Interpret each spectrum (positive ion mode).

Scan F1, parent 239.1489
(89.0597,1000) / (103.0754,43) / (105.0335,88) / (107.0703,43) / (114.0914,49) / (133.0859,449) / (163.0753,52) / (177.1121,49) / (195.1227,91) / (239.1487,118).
[M+H]+ of C10H22O6; probably pentaethylene glycol, OCCOCCOCCOCCOCCO or a near isomer. Likely class: Organooxygen compounds. Estimated probability 0.72. Elutes at 1.0 min.
Possible structures for C10H22O6 [M+H]+ (probability): 0.39 pentaethylene glycol, OCCOCCOCCOCCOCCO | 0.61 not listed
Assigned peaks: m/z 89.0597 C4H9O2+ | m/z 103.0754 C5H11O2+ | m/z 105.0335 C7H5O+ | m/z 107.0703 C4H11O3+ | m/z 133.0859 C6H13O3+ | m/z 177.1121 C8H17O4+ | m/z 195.1227 C8H19O5+ | m/z 239.1487 C10H23O6+ (precursor)

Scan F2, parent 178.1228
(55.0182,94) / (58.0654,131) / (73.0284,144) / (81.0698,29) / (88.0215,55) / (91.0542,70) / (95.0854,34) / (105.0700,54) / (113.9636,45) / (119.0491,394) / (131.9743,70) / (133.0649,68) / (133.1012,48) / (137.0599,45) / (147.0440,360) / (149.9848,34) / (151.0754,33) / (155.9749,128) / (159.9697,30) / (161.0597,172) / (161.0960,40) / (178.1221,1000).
Ion formula C11H16NO+; adduct and structure open. Elutes at 1.0 min.

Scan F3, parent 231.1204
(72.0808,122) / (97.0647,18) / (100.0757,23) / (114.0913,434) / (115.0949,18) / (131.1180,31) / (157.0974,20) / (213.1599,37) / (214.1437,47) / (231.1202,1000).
Ion formula C9H20NaO5+; adduct and structure open. This ion alone may not settle the call. Elutes at 1.0 min.

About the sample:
Source given for the study: built environment
Mass spectrometer: Q Exactive
Extract: 50% ethanol
Setting: office building
Material: cloth surface swab
Surface location: couch_Rarmrest
Method: C18 positive ESI Q Exactive Plus
Data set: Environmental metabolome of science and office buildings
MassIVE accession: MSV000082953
